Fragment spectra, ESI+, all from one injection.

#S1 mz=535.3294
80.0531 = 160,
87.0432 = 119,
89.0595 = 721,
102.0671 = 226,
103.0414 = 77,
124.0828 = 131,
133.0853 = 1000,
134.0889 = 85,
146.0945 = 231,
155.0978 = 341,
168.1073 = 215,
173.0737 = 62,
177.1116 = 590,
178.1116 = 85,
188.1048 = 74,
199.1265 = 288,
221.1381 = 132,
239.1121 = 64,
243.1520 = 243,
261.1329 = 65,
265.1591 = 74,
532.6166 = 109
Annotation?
Ion formula probably C30H47O8+. A better scan would help confirm this. Estimated probability 0.67. Observed at 4.0 min.
Peak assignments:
87.0432 C4H7O2+
239.1121 C9H19O7+
261.1329 C12H21O6+
265.1591 C19H21O+

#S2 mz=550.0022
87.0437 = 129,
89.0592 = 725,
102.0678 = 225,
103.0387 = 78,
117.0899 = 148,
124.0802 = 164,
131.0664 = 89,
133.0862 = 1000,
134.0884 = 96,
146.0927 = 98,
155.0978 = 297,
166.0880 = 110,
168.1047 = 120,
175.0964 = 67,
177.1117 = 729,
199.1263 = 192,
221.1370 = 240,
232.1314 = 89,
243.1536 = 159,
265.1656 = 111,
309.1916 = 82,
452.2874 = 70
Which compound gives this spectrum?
Small ions: 133.0862 C6H13O3+, 103.0387 C4H7O3+, 89.0592 C4H9O2+, 87.0437 C4H7O2+. Observed at 4.0 min.

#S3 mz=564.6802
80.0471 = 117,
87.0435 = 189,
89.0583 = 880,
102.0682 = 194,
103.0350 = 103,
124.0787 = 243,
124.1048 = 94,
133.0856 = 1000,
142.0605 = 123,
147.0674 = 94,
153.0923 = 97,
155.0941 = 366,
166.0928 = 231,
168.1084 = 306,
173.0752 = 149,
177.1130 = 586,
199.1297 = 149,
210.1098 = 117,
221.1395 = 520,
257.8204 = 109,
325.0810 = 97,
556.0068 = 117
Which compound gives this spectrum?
Small ions: 142.0605 C5H8N3O2+, 87.0435 C4H7O2+. Observed at 4.1 min.

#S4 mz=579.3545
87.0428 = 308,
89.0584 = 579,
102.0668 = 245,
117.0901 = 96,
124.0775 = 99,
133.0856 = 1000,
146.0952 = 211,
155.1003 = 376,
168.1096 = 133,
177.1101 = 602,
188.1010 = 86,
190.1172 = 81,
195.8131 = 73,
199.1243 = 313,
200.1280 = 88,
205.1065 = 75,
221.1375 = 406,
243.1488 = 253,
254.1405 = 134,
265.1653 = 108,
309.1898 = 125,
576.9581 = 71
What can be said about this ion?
Ion formula probably C32H51O9+. A better scan would help confirm this. Observed at 4.1 min.

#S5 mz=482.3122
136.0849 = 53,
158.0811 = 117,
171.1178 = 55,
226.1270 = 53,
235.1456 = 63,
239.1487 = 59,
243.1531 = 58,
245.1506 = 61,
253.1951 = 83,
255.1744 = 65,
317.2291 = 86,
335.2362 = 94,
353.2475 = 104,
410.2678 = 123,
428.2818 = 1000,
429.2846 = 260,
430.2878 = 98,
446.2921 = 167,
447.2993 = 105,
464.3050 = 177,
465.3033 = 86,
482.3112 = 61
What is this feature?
Ion formula probably C26H44NO7+. Another ion of the same compound would help confirm this. Observed at 4.1 min.

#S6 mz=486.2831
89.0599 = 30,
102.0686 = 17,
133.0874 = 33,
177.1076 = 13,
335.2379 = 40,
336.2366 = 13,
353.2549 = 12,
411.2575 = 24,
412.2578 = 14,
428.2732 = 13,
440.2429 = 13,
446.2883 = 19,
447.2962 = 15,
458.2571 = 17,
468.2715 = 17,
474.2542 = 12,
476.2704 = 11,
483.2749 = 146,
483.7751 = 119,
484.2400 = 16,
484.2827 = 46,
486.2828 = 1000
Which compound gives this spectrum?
Composition C28H40NO6+; not identified further. A better scan would help confirm this. Observed at 4.1 min.

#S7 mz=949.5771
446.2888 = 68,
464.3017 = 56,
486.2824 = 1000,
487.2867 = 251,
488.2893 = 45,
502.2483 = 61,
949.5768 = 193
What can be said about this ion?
Ion formula probably C52H82N2NaO12+. Another ion of the same compound would help confirm this. Estimated probability 0.67. Observed at 4.1 min.
Peak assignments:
464.3017 C26H42NO6+
949.5768 C52H82N2NaO12+ precursor

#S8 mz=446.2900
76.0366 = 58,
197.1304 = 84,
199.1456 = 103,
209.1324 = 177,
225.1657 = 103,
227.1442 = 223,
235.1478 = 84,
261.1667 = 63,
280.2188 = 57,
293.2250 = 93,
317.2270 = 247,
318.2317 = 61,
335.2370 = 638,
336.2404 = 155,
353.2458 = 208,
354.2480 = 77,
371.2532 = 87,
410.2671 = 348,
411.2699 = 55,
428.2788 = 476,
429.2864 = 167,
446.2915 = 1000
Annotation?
Tentatively 7-oxo-glycodeoxycholate, CC(CCC(=O)NCC(=O)O)C1CCC2C3C(=O)CC4CC(O)CCC4(C)C3CC(O)C12C (C26H41NO6, [M+H-H2O]+). Likely class: Steroids and steroid derivatives. Estimated probability 0.50. Observed at 4.1 min.
Ranked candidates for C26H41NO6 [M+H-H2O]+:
7-oxo-glycodeoxycholate, CC(CCC(=O)NCC(=O)O)C1CCC2C3C(=O)CC4CC(O)CCC4(C)C3CC(O)C12C: 50%
other: 50%
Peak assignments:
209.1324 C16H17+
235.1478 C18H19+
293.2250 C22H29+ (C4H11NO5 lost)
317.2270 C24H29+ (C2H11NO5 lost)
335.2370 C24H31O+ (C2H9NO4 lost)
353.2458 C24H33O2+ (C2H7NO3 lost)
410.2671 C26H36NO3+ (2 H2O lost)
428.2788 C26H38NO4+ (H2O lost)
429.2864 C26H39NO4+•
446.2915 C26H40NO5+ precursor

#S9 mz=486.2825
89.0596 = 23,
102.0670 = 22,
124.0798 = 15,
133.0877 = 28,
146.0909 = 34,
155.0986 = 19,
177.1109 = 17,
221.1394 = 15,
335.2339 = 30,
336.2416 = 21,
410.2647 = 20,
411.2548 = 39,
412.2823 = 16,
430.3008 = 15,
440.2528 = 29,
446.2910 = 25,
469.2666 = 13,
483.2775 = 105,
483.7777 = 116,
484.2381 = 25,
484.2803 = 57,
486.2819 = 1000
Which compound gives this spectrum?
Ion formula probably C28H40NO6+. A better scan would help confirm this. Observed at 4.1 min.

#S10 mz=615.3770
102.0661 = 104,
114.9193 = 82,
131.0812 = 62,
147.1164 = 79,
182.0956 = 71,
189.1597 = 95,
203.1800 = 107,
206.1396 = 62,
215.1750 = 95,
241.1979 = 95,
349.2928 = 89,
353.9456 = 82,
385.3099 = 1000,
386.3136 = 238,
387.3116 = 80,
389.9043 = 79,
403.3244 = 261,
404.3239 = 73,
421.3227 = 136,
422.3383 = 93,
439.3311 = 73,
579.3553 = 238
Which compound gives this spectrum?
Ion formula probably C32H55O11+. Likely class: Steroids and steroid derivatives. Estimated probability 0.61. Observed at 4.4 min.
Peak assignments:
147.1164 C11H15+
203.1800 C15H23+
349.2928 C19H41O5+
385.3099 C26H41O2+
579.3553 C32H51O9+ (2 H2O lost)

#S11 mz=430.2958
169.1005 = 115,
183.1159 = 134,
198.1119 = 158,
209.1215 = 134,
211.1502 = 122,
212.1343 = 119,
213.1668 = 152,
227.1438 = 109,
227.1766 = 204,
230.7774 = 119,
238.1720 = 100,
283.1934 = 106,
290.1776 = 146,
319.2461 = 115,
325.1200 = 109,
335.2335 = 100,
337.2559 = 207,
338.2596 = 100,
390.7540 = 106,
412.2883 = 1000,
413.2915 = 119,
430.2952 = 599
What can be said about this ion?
Composition C26H40NO4+; not identified further. Observed at 4.4 min.

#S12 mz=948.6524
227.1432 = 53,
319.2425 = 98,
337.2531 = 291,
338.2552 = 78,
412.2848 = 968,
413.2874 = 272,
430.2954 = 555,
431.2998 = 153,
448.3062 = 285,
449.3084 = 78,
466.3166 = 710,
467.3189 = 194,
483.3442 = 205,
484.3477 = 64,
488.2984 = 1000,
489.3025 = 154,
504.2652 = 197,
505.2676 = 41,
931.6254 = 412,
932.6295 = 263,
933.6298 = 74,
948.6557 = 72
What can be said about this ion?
[2M+NH4]+ of C26H43NO6; probably glycocholic acid, CC(CCC(=O)NCC(=O)O)C1CCC2C3C(O)CC4CC(O)CCC4(C)C3CC(O)C12C or a near isomer. Likely class: Steroids and steroid derivatives. Another ion of the same compound would help confirm this. Estimated probability 0.83. Observed at 4.4 min.
Peak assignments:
227.1432 C16H19O+
319.2425 C24H31+
337.2531 C24H33O+
412.2848 C26H38NO3+
430.2954 C26H40NO4+
448.3062 C26H42NO5+
466.3166 C26H44NO6+
931.6254 C52H87N2O12+ (NH3 lost)
932.6295 C52H88N2O12+•
948.6557 C52H90N3O12+ precursor

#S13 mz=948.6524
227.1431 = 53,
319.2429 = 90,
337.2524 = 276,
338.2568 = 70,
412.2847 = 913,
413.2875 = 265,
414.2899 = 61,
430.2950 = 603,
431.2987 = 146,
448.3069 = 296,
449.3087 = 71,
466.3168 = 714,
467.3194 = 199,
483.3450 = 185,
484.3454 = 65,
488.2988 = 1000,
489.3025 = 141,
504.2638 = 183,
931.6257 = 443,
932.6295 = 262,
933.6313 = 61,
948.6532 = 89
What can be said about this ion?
[2M+NH4]+ of C26H43NO6; probably glycocholic acid, CC(CCC(=O)NCC(=O)O)C1CCC2C3C(O)CC4CC(O)CCC4(C)C3CC(O)C12C or a near isomer. Likely class: Steroids and steroid derivatives. Another ion of the same compound would help confirm this. Estimated probability 0.84. Observed at 4.4 min.
Peak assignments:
227.1431 C16H19O+
319.2429 C24H31+
337.2524 C24H33O+
412.2847 C26H38NO3+
430.2950 C26H40NO4+
466.3168 C26H44NO6+
488.2988 C28H42NO6+
504.2638 C33H34N3O2+
931.6257 C52H87N2O12+ (NH3 lost)
932.6295 C52H88N2O12+•
948.6532 C52H90N3O12+ precursor

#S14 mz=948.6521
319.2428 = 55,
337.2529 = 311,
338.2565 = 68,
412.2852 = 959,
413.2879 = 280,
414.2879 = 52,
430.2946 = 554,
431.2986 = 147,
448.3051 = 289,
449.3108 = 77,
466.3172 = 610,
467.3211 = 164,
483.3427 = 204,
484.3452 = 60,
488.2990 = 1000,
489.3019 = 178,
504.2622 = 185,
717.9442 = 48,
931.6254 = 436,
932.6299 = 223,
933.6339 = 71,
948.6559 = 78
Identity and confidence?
Tentatively glycocholic acid, CC(CCC(=O)NCC(=O)O)C1CCC2C3C(O)CC4CC(O)CCC4(C)C3CC(O)C12C (C26H43NO6, [2M+NH4]+). Likely class: Steroids and steroid derivatives. Another ion of the same compound would help confirm this. Estimated probability 0.60. Observed at 4.4 min.
Peak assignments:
319.2428 C24H31+
337.2529 C24H33O+
412.2852 C26H38NO3+
430.2946 C26H40NO4+
448.3051 C26H42NO5+
466.3172 C26H44NO6+
488.2990 C28H42NO6+
504.2622 C33H34N3O2+
931.6254 C52H87N2O12+ (NH3 lost)
932.6299 C52H88N2O12+•
948.6559 C52H90N3O12+ precursor

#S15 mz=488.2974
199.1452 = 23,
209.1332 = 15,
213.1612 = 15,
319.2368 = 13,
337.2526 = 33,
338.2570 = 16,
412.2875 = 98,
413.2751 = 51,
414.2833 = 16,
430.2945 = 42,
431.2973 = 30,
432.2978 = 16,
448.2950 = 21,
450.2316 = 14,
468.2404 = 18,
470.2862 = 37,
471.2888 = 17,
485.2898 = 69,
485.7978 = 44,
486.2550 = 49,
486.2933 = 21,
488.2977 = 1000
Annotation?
Composition C26H43NNaO6+; not identified further. Observed at 4.4 min.

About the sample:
Sample origin: Homo sapiens
MS platform: maXis
Study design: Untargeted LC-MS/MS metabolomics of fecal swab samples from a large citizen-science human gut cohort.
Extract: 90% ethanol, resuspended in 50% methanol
Clinical group: unhealthy (not otherwise specified)
Material: feces
Project: AmericanGut3K dataset
